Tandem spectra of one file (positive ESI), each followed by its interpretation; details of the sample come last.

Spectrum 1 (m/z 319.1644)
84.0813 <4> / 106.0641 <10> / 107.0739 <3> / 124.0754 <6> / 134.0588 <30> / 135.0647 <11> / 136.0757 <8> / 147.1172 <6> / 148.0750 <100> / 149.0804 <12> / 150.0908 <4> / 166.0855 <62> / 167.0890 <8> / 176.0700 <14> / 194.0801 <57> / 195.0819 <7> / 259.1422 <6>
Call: Ion C17H23N2O4+, likely [M+H]+ of C17H22N2O4; structure open. Confidence 0.88. Elutes at 270 s.
Assigned peaks: 106.0641 C7H8N+ | 124.0754 C7H10NO+ | 134.0588 C8H8NO+ | 136.0757 C8H10NO+ | 148.0750 C9H10NO+ | 150.0908 C9H12NO+ | 166.0855 C9H12NO2+ | 176.0700 C10H10NO2+ | 194.0801 C10H12NO3+ | 259.1422 C15H19N2O2+

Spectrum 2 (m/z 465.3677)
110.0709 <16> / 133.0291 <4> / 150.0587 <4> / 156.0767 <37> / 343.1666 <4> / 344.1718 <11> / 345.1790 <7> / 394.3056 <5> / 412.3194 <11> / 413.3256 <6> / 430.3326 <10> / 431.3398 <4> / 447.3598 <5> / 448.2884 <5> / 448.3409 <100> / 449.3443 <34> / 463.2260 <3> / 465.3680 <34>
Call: Tentative composition C27H49N2O4+. Confidence 0.59. Elutes at 273 s.
Assigned peaks: 412.3194 C27H42NO2+ | 448.3409 C27H46NO4+ | 465.3680 C27H49N2O4+ (precursor)

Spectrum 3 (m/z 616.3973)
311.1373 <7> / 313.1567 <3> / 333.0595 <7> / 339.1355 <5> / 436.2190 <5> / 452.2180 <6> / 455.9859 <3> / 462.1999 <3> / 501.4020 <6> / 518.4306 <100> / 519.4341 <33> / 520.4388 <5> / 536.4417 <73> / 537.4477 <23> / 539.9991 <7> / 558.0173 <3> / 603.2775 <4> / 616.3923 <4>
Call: Ion C31H58N3O7S+, likely [M+H]+ of C31H57N3O7S; structure open. Elutes at 280 s.

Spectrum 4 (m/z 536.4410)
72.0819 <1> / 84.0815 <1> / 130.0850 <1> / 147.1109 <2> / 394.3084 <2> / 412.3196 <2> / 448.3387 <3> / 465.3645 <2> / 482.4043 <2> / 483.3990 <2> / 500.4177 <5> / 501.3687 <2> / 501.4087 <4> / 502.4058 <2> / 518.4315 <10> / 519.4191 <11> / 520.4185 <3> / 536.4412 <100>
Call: The ion is C31H58N3O4+. This scan alone may not settle the call. Elutes at 281 s.

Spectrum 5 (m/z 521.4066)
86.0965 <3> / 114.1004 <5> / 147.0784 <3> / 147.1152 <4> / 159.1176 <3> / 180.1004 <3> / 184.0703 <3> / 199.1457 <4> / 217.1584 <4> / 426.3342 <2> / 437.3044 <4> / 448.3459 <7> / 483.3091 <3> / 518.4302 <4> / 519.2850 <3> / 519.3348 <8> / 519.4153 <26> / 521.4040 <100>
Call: Low-mass fragments fit 86.0965 C5H12N+. Elutes at 288 s.

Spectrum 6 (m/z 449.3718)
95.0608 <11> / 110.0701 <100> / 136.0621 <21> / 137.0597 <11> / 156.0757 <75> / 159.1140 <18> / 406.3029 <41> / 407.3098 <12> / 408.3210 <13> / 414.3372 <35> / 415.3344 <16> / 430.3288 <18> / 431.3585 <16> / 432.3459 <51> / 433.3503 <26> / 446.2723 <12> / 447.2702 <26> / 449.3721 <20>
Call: Tentative composition C27H49N2O3+. Elutes at 298 s.

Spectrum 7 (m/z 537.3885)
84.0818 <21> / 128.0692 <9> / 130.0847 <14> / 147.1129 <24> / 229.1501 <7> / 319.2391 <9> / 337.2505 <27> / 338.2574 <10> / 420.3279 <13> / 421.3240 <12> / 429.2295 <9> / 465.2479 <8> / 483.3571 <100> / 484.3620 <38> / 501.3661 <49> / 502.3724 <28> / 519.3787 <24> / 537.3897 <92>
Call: Tentatively Lys-CA, CC(CCC(=O)NC(CCCCN)C(=O)O)C1CCC2C3C(O)CC4CC(O)CCC4(C)C3CC(O)C12C (C30H52N2O6, [M+H]+). Class: Steroids and steroid derivatives. Confidence 0.54. Elutes at 301 s.
Assigned peaks: 128.0692 C6H10NO2+ | 130.0847 C6H12NO2+ | 147.1129 C6H15N2O2+ | 420.3279 C22H46NO6+ | 421.3240 C21H45N2O6+ | 483.3571 C30H47N2O3+ | 501.3661 C30H49N2O4+ | 502.3724 C30H50N2O4+• | 537.3897 C30H53N2O6+ (precursor)
Possible structures for C30H52N2O6 [M+H]+ (probability): Lys-CA, CC(CCC(=O)NC(CCCCN)C(=O)O)C1CCC2C3C(O)CC4CC(O)CCC4(C)C3CC(O)C12C: 54% | none of these: 46%

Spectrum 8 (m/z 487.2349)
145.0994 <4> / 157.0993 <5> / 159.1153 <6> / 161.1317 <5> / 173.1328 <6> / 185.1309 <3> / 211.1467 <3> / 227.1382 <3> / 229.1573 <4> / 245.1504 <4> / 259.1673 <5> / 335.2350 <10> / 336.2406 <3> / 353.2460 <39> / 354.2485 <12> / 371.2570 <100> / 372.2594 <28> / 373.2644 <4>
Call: Tentative composition C24H39O8S+. This scan alone may not settle the call. Much of the strong signal is not assigned to this ion. Elutes at 308 s.

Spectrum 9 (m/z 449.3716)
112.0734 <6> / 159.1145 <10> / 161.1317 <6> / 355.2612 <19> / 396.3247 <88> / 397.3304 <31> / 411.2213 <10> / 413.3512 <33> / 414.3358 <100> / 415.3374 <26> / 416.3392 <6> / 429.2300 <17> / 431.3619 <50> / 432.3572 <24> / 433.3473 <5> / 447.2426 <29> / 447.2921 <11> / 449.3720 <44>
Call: Ion C27H49N2O3+, likely [M+H]+ of C27H48N2O3; structure open. Class: Steroids and steroid derivatives. Confidence 0.78. Elutes at 322 s.
Assigned peaks: 161.1317 C12H17+ | 396.3247 C27H42NO+ | 413.3512 C27H45N2O+ | 414.3358 C27H44NO2+ | 431.3619 C27H47N2O2+ | 449.3720 C27H49N2O3+ (precursor)
Possible structures for C27H48N2O3 [M+H]+ (probability): CC(CCC(=O)NCCCN)C1CCC2C3CCC4CC(O)CCC4(C)C3CC(O)C12C (in silico): 5% | CC(CCC(=O)NCCCN)C1CCC2C3CC(O)C4CC(O)CCC4(C)C3CCC12C (in silico): 5% | none of these: 90%

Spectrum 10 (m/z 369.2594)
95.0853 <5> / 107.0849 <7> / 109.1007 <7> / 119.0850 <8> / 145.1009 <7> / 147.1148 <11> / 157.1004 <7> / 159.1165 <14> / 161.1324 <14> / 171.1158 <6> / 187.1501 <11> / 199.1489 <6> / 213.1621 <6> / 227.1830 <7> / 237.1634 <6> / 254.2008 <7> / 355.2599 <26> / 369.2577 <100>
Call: Low-mass fragments fit 171.1158 C13H15+, 159.1165 C12H15+, 157.1004 C12H13+, 145.1009 C11H13+, 119.0850 C9H11+, 109.1007 C8H13+, 107.0849 C8H11+, 95.0853 C7H11+. Elutes at 354 s.

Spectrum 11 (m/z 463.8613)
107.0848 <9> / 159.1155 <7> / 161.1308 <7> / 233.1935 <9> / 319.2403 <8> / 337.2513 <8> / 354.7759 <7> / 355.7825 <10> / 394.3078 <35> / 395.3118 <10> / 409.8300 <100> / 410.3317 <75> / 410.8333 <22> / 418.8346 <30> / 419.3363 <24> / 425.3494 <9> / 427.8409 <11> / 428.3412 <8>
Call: Precursor loses 2 H2O to 427.8409, 3 H2O to 409.8300. Low-mass fragments fit 159.1155 C12H15+, 107.0848 C8H11+. Elutes at 359 s.

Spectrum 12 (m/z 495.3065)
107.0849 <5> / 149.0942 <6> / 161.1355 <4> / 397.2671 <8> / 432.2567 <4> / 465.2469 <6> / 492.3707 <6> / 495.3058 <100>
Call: The ion is C29H44NaO5+. Another ion of the same compound would help confirm this. Elutes at 364 s.

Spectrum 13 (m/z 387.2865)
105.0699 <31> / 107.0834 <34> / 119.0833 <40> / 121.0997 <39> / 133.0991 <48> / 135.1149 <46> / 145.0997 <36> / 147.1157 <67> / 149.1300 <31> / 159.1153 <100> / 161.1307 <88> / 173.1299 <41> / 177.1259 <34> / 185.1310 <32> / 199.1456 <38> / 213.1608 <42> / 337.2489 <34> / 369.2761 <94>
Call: Tentative composition C25H39O3+. This scan alone may not settle the call. Confidence 0.85. Elutes at 365 s.
Assigned peaks: 105.0699 C8H9+ | 121.0997 C9H13+ | 145.0997 C11H13+ | 147.1157 C11H15+ | 159.1153 C12H15+ | 161.1307 C12H17+ | 177.1259 C12H17O+ | 185.1310 C14H17+ | 369.2761 C25H37O2+

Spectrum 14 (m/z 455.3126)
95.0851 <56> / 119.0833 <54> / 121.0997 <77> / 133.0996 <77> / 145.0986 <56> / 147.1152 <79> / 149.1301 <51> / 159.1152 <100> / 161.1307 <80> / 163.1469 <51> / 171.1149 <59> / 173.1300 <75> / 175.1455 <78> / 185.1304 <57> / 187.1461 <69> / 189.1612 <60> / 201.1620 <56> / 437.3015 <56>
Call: Tentative composition C29H43O4+. This scan alone may not settle the call. Confidence 0.85. Elutes at 369 s.
Assigned peaks: 95.0851 C7H11+ | 121.0997 C9H13+ | 133.0996 C10H13+ | 147.1152 C11H15+ | 159.1152 C12H15+ | 161.1307 C12H17+ | 163.1469 C12H19+ | 171.1149 C13H15+ | 187.1461 C14H19+ | 201.1620 C15H21+ | 437.3015 C29H41O3+

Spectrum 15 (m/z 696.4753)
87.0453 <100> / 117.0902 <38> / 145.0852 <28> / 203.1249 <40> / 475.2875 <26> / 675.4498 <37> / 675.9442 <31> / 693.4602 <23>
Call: Low-mass fragments fit 145.0852 C7H13O3+, 117.0902 C6H13O2+. Elutes at 588 s.

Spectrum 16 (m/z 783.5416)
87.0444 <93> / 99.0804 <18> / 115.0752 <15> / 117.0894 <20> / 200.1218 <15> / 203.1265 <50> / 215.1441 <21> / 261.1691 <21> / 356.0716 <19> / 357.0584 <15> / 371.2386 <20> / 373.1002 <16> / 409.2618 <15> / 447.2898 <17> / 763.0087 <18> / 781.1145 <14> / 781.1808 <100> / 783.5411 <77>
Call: Low-mass fragments fit 115.0752 C6H11O2+, 99.0804 C6H11O+. Elutes at 618 s.

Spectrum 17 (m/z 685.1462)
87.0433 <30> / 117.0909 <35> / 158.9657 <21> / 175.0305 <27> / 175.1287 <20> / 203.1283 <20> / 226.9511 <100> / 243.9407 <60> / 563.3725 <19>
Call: Low-mass fragments fit 117.0909 C6H13O2+, 87.0433 C4H7O2+. Elutes at 721 s.

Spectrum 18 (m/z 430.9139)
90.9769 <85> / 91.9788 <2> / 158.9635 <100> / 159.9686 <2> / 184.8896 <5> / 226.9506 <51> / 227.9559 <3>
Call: Probably not a sample metabolite as such: salt cluster ion, C6H6O12Na7+. Confidence 0.84. Elutes at 736 s.

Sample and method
Organism or sample type: Mus musculus
MS platform: maXis
Preparation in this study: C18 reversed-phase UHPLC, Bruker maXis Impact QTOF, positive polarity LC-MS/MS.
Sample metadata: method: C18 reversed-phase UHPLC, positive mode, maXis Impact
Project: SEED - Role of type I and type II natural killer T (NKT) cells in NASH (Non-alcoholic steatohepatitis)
